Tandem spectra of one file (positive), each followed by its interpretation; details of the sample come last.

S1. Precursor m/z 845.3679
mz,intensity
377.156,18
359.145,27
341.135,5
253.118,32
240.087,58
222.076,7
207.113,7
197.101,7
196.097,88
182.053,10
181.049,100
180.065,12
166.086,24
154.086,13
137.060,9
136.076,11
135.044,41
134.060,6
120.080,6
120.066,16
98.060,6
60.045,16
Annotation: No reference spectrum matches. No formula scored well. Fragments with one fitting formula: 120.080 C8H10N+, 120.066 C4H10NO3+, 60.045 C2H6NO+. It comes off at 1.9 min.

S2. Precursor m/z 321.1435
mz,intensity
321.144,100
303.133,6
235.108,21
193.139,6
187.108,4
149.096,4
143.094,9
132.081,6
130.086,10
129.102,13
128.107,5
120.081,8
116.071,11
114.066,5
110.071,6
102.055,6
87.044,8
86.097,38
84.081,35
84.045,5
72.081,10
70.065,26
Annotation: Ion C16H21N2O5+, likely [M+H]+ of C16H20N2O5; structure open. It comes off at 1.9 min.
Peak assignments: 321.144 = C16H21N2O5+ precursor | 303.133 = C16H19N2O4+ (H2O lost) | 235.108 = C12H15N2O3+ (C4H6O2 lost) | 187.108 = C8H15N2O3+ | 149.096 = C10H13O+ | 132.081 = C9H10N+ | 130.086 = C6H12NO2+ | 129.102 = C6H13N2O+ | 128.107 = C7H14NO+ | 120.081 = C8H10N+ | 116.071 = C5H10NO2+ | 102.055 = C4H8NO2+ | 87.044 = C4H7O2+ | 86.097 = C5H12N+ | 84.081 = C5H10N+ | 84.045 = C4H6NO+ | 72.081 = C4H10N+ | 70.065 = C4H8N+

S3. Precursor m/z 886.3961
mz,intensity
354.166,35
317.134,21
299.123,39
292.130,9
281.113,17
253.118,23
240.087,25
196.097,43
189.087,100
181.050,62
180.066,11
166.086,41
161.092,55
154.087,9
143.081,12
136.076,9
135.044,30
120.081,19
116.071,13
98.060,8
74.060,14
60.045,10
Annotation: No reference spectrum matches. No formula scored well. Fragments with one fitting formula: 154.087 C8H12NO2+, 120.081 C8H10N+, 116.071 C5H10NO2+, 74.060 C3H8NO+, 60.045 C2H6NO+. It comes off at 1.9 min.

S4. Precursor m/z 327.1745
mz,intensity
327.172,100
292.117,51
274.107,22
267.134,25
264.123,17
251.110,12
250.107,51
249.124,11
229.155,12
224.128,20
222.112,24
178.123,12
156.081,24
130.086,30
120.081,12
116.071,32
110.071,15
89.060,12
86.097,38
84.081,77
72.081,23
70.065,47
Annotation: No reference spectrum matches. No formula scored well. Fragments with one fitting formula: 120.081 C8H10N+, 116.071 C5H10NO2+, 89.060 C4H9O2+, 86.097 C5H12N+, 84.081 C5H10N+, 72.081 C4H10N+, 70.065 C4H8N+. It comes off at 1.9 min.

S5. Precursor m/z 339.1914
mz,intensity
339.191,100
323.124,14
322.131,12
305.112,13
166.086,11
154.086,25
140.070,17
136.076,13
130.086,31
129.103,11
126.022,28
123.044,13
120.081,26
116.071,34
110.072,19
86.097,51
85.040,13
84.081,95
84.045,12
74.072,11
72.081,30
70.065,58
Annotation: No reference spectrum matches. Ranked ion formulas (unconfirmed): C17H27N2O5+, score 0.32. Fragments with one fitting formula: 129.103 C6H13N2O+, 120.081 C8H10N+, 116.071 C5H10NO2+, 86.097 C5H12N+, 85.040 C3H5N2O+, 84.081 C5H10N+, 84.045 C4H6NO+, 74.072 C2H8N3+, 72.081 C4H10N+, 70.065 C4H8N+. It comes off at 2.0 min.

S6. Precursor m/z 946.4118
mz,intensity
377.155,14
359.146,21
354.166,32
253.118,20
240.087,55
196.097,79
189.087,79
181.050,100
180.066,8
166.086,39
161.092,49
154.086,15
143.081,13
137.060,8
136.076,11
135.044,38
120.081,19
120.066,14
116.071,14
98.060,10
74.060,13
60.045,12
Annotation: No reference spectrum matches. No formula scored well. Fragments with one fitting formula: 120.081 C8H10N+, 120.066 C4H10NO3+, 116.071 C5H10NO2+, 74.060 C3H8NO+, 60.045 C2H6NO+. It comes off at 2.0 min.

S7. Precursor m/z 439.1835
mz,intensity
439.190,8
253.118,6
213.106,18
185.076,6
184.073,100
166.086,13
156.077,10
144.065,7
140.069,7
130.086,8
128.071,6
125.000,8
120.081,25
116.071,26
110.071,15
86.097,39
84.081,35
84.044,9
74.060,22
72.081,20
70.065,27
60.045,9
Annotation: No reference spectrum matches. No formula scored well. Fragments with one fitting formula: 144.065 C6H10NO3+, 120.081 C8H10N+, 116.071 C5H10NO2+, 86.097 C5H12N+, 84.081 C5H10N+, 84.044 C4H6NO+, 74.060 C3H8NO+, 72.081 C4H10N+, 70.065 C4H8N+, 60.045 C2H6NO+. It comes off at 2.1 min.

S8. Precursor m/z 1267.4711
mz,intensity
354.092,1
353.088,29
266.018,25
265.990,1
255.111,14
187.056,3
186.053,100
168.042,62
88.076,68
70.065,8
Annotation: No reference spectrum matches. No formula scored well. Fragments with one fitting formula: 88.076 C4H10NO+, 70.065 C4H8N+. It comes off at 2.1 min.

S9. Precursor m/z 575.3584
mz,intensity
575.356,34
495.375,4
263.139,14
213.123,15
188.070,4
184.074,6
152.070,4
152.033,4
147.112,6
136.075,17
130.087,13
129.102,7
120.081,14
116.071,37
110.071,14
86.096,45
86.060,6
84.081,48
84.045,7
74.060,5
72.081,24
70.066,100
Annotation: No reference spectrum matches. No formula scored well. Fragments with one fitting formula: 147.112 C6H15N2O2+, 130.087 C6H12NO2+, 120.081 C8H10N+, 116.071 C5H10NO2+, 86.096 C5H12N+, 86.060 C4H8NO+, 84.081 C5H10N+, 84.045 C4H6NO+, 72.081 C4H10N+, 70.066 C4H8N+. It comes off at 2.2 min.

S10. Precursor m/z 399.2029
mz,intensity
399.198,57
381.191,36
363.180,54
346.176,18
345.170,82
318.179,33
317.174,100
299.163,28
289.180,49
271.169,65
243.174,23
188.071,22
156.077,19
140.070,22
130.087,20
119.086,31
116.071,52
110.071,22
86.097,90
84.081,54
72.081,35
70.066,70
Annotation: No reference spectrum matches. Ranked ion formulas (unconfirmed): C21H27N4O4+, score 0.61. If right, neutral C21H26N4O4, [M+H]+. Under C21H27N4O4+: main product ions: 381.191 C21H25N4O3+, 363.180 C21H23N4O2+, 345.170 C21H21N4O+, 299.163 C19H23O3+, 289.180 C18H25O3+, 271.169 C18H23O2+, 243.174 C17H23O+, 188.071 C11H10NO2+, 156.077 C6H10N3O2+, 130.087 C6H12NO2+, 119.086 C9H11+, 116.071 C5H10NO2+, 110.071 C5H8N3+, 86.097 C5H12N+, 84.081 C5H10N+, 72.081 C4H10N+, 70.066 C4H8N+. Neutral losses: 2 H2O to 363.180. It comes off at 2.2 min.

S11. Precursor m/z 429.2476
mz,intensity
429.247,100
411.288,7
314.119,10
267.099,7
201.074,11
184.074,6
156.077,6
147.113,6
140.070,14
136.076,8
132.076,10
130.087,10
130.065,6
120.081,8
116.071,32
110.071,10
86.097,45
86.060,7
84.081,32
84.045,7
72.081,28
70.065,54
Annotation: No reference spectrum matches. Ranked ion formulas (unconfirmed): C23H33N4O4+, score 0.08. Fragments with one fitting formula: 136.076 C8H10NO+, 130.087 C6H12NO2+, 130.065 C9H8N+, 120.081 C8H10N+, 116.071 C5H10NO2+, 86.097 C5H12N+, 86.060 C4H8NO+, 84.081 C5H10N+, 84.045 C4H6NO+, 72.081 C4H10N+, 70.065 C4H8N+. It comes off at 2.2 min.

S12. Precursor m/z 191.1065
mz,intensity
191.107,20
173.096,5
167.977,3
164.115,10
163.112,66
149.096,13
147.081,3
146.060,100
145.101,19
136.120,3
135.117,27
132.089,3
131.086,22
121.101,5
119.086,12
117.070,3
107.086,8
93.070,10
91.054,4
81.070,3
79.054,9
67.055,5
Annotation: The ion is C12H15O2+. It comes off at 2.3 min.
Peak assignments: 191.107 = C12H15O2+ precursor | 173.096 = C12H13O+ (H2O lost) | 163.112 = C11H15O+ (CO lost) | 149.096 = C10H13O+ (C2H2O lost) | 145.101 = C11H13+ (CH2O2 lost) | 135.117 = C10H15+ (C2O2 lost) | 131.086 = C10H11+ (C2H4O2 lost) | 119.086 = C9H11+ (C3H4O2 lost) | 107.086 = C8H11+ (C4H4O2 lost) | 93.070 = C7H9+ (C5H6O2 lost) | 91.054 = C7H7+ | 79.054 = C6H7+ | 67.055 = C5H7+
Ranked candidates: Ligustilide, CCCC=C1OC(=O)C2=C1CCC=C2 as [M+H]+, p=0.18 | 2,9-dimethyldeca-2,4,6,8-tetraenedial, CC(C=O)=CC=CC=CC=C(C)C=O as [M+H]+, p=0.04 | O=C1CC2CCC(=O)C2CC=CCCO1 as [M+H-H2O]+, p=0.03 | other, p=0.75

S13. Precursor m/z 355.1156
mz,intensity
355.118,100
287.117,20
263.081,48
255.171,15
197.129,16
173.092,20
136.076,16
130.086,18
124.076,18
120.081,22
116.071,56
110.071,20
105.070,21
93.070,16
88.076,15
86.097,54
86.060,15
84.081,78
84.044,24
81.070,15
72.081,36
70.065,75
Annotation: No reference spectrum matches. No formula scored well. Fragments with one fitting formula: 120.081 C8H10N+, 116.071 C5H10NO2+, 105.070 C8H9+, 93.070 C7H9+, 88.076 C4H10NO+, 86.097 C5H12N+, 86.060 C4H8NO+, 84.081 C5H10N+, 84.044 C4H6NO+, 81.070 C6H9+, 72.081 C4H10N+, 70.065 C4H8N+. It comes off at 2.3 min.

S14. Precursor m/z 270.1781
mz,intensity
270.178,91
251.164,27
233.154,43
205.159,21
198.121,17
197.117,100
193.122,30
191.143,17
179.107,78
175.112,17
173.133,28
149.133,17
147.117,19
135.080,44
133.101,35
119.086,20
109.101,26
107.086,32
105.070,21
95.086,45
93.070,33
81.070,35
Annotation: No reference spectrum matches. No formula scored well. It comes off at 2.3 min.

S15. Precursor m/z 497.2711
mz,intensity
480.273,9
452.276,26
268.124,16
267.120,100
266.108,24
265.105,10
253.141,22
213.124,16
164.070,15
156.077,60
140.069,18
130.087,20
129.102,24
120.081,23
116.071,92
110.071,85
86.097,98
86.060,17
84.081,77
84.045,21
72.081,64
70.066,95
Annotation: Best ion formula, uncertain: C22H37N6O7+. This spectrum alone may not be enough to confirm it. It comes off at 2.3 min.
Peak assignments: 452.276 = C21H36N6O5+• | 266.108 = C7H16N5O6+ | 265.105 = C10H13N6O3+ | 253.141 = C10H17N6O2+ | 213.124 = C10H17N2O3+ | 164.070 = C9H10NO2+ | 156.077 = C6H10N3O2+ | 140.069 = C5H8N4O+• | 130.087 = C6H12NO2+ | 129.102 = C6H13N2O+ | 120.081 = C8H10N+ | 116.071 = C5H10NO2+ | 110.071 = C5H8N3+ | 86.097 = C5H12N+ | 86.060 = C4H8NO+ | 84.081 = C5H10N+ | 84.045 = C4H6NO+ | 72.081 = C4H10N+ | 70.066 = C4H8N+
Ranked candidates for C22H36N6O7 [M+H]+: CCC(C)C(NC(=O)C1CCCN1C(=O)CN)C(=O)N1CCCC1C(=O)NC(CC(N)=O)C(=O)O, p=0.11 | CC(C)CC(NC(=O)C1CCCN1C(=O)CN)C(=O)N1CCCC1C(=O)NC(CC(N)=O)C(=O)O (in silico), p=0.03 | other, p=0.86

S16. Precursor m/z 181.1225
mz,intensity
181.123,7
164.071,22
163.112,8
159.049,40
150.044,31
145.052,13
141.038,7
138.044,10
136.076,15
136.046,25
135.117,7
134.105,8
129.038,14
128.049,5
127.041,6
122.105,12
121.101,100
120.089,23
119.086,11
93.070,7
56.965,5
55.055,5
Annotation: The ion is C11H17O2+. Much of the strong signal is not assigned to this ion. It comes off at 2.3 min.

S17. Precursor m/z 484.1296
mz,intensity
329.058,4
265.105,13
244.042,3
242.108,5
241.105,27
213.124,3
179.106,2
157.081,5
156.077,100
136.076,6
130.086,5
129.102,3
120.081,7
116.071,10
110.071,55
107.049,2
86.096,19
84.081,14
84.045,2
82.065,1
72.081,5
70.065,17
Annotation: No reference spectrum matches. No formula scored well. Fragments with one fitting formula: 120.081 C8H10N+, 116.071 C5H10NO2+, 86.096 C5H12N+, 84.081 C5H10N+, 72.081 C4H10N+, 70.065 C4H8N+. It comes off at 2.3 min.

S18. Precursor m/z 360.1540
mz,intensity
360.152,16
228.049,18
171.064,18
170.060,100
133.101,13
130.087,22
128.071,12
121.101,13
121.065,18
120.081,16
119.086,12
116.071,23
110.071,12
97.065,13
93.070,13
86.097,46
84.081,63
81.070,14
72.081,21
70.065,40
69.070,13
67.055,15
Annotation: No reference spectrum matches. Ranked ion formulas (unconfirmed): C14H28NNaO6P+, score 0.11. Fragments with one fitting formula: 120.081 C8H10N+, 119.086 C9H11+, 116.071 C5H10NO2+, 93.070 C7H9+, 86.097 C5H12N+, 84.081 C5H10N+, 81.070 C6H9+, 72.081 C4H10N+, 70.065 C4H8N+, 69.070 C5H9+, 67.055 C5H7+. It comes off at 2.4 min.

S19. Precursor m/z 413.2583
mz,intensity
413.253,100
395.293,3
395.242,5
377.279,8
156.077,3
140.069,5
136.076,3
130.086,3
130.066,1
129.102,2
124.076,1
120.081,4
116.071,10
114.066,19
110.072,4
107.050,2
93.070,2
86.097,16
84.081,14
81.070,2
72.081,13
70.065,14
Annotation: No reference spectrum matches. No formula scored well. Fragments with one fitting formula: 130.066 C9H8N+, 124.076 C7H10NO+, 120.081 C8H10N+, 116.071 C5H10NO2+, 107.050 C7H7O+, 93.070 C7H9+, 86.097 C5H12N+, 84.081 C5H10N+, 81.070 C6H9+, 72.081 C4H10N+, 70.065 C4H8N+. It comes off at 2.5 min.

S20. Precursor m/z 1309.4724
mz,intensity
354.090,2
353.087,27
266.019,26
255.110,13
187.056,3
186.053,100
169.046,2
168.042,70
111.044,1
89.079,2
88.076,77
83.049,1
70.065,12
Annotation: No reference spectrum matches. No formula scored well. Fragments with one fitting formula: 88.076 C4H10NO+, 70.065 C4H8N+. It comes off at 2.5 min.

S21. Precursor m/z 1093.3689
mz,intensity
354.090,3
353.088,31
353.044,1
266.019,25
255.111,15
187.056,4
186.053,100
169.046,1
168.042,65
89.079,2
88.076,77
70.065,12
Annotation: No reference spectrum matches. No formula scored well. Fragments with one fitting formula: 88.076 C4H10NO+, 70.065 C4H8N+. It comes off at 2.5 min.

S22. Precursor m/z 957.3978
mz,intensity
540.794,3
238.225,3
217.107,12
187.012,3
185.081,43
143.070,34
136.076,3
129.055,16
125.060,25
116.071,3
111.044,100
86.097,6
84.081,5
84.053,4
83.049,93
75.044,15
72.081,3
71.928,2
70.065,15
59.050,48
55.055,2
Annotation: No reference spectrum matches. No formula scored well. Fragments with one fitting formula: 86.097 C5H12N+, 84.081 C5H10N+, 75.044 C3H7O2+, 70.065 C4H8N+, 59.050 C3H7O+. It comes off at 2.5 min.

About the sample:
Species: Mus musculus
Acquired on: Q Exactive
Study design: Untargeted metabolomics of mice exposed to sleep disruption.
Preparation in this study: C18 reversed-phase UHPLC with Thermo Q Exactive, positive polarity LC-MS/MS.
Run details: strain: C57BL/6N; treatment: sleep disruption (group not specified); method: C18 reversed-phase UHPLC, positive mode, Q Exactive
Study: ONR MouseStudy
Keywords: Sleep disruption
MassIVE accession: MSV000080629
